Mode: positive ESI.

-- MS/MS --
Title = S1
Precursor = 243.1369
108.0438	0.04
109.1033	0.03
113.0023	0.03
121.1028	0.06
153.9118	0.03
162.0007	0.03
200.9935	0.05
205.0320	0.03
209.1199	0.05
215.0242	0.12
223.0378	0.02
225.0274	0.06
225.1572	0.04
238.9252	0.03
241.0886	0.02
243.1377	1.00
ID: Best ion formula, uncertain: C14H20NaO2+. This ion alone may not settle the call. Eluted at 305 s.

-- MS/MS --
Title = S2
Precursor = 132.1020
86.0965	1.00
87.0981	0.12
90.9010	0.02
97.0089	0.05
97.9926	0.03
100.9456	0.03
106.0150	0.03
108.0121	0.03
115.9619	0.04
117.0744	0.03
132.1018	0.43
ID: Ion C6H14NO2+, likely [M+H]+ of C6H13NO2; structure open. This scan alone may not settle the call. Eluted at 307 s.
Possible structures for C6H13NO2 [M+H]+ (probability): Leucine, CC(C)CC(N)C(=O)O 0.47; Isoleucine, CCC(C)C(N)C(=O)O 0.06; other 0.47
Annotated peaks: 86.0965 C5H12N+ loss of CH2O2; 132.1018 precursor

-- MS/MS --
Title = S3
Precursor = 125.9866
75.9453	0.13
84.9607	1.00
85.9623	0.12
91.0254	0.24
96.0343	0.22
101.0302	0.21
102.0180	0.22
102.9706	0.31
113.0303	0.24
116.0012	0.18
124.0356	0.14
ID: Likely inorganic or metal-containing ion. This scan alone may not settle the call. Eluted at 307 s.

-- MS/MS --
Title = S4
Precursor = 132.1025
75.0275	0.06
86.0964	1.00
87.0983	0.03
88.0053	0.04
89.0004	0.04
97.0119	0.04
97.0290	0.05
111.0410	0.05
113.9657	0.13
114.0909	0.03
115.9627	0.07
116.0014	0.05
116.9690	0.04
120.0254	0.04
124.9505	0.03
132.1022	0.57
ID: Ion C6H14NO2+, likely [M+H]+ of C6H13NO2; structure open. Likely class: Carboxylic acids and derivatives. This scan alone may not settle the call. Eluted at 307 s.
Possible structures for C6H13NO2 [M+H]+ (probability): Leucine, CC(C)CC(N)C(=O)O 0.47; Isoleucine, CCC(C)C(N)C(=O)O 0.06; other 0.47
Annotated peaks: 86.0964 C5H12N+ loss of CH2O2; 132.1022 precursor

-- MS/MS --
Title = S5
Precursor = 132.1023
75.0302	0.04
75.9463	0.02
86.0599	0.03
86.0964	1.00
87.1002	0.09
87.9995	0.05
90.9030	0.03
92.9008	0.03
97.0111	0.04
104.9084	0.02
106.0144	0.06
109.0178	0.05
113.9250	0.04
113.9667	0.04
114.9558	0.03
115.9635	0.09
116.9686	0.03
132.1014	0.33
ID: Tentatively Leucine, CC(C)CC(N)C(=O)O or a related isomer (C6H13NO2, [M+H]+). Eluted at 308 s.
Possible structures for C6H13NO2 [M+H]+ (probability): Leucine, CC(C)CC(N)C(=O)O 0.51; Isoleucine, CCC(C)C(N)C(=O)O 0.07; other 0.42
Annotated peaks: 86.0964 C5H12N+ loss of CH2O2; 132.1014 precursor

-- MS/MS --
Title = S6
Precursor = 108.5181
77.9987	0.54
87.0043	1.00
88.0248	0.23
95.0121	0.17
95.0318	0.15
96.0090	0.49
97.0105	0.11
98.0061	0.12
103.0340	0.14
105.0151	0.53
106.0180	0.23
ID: Unknown. Eluted at 308 s.

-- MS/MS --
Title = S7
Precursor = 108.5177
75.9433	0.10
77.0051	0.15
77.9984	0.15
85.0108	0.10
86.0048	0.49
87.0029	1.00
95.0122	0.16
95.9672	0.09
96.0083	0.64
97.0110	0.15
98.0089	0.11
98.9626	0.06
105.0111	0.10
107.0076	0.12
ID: No confident match or formula. Eluted at 309 s.

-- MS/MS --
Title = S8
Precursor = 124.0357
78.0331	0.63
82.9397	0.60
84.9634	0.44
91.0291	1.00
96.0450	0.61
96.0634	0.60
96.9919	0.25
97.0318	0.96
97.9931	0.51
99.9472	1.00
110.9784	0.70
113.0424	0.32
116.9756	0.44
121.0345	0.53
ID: No annotation. Eluted at 310 s.

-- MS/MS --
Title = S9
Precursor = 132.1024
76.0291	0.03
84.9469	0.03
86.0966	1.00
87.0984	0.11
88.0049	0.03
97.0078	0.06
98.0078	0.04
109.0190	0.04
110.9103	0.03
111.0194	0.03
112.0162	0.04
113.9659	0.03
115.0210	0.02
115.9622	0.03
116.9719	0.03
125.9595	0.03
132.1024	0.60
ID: Tentatively Leucine, CC(C)CC(N)C(=O)O or a related isomer (C6H13NO2, [M+H]+). This scan alone may not settle the call. Eluted at 316 s.
Possible structures for C6H13NO2 [M+H]+ (probability): Leucine, CC(C)CC(N)C(=O)O 0.57; Isoleucine, CCC(C)C(N)C(=O)O 0.06; other 0.37
Annotated peaks: 86.0966 C5H12N+ loss of CH2O2; 132.1024 precursor

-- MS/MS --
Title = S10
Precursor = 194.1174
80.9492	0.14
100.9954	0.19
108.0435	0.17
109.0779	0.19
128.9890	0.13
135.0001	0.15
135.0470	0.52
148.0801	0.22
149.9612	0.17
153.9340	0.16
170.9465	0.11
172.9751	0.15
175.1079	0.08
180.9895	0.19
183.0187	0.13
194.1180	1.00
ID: Ion formula C11H16NO2+; adduct and structure open. This scan alone may not settle the call. Much of the strong signal is not assigned to this ion. Eluted at 317 s.

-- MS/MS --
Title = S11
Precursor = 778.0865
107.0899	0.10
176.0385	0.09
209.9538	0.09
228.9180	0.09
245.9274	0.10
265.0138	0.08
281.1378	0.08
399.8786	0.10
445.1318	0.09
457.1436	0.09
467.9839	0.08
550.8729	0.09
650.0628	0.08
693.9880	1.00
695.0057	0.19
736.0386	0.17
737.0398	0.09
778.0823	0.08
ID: Mass differences fit C3H6 to 736.0386. Eluted at 319 s.

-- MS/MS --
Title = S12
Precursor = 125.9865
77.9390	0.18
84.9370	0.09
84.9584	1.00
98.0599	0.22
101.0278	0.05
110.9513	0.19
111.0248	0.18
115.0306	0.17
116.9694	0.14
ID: Likely inorganic or metal-containing ion. Eluted at 324 s.

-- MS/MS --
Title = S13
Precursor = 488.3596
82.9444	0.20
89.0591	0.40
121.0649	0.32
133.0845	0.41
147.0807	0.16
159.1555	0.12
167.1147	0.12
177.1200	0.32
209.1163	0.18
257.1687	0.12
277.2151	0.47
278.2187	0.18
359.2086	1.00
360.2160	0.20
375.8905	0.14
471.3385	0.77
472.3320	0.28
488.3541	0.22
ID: Best ion formula, uncertain: C26H50NO7+. Eluted at 327 s.

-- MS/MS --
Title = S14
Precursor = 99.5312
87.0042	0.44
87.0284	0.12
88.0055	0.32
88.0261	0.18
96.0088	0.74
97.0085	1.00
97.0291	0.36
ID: Not annotated. Eluted at 331 s.

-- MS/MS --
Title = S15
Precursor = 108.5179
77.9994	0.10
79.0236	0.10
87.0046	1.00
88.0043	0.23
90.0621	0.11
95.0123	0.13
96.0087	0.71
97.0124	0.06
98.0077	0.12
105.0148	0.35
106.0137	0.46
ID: Not annotated. Eluted at 339 s.

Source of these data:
Mass spectrometer: maXis
Run type: blank
Title: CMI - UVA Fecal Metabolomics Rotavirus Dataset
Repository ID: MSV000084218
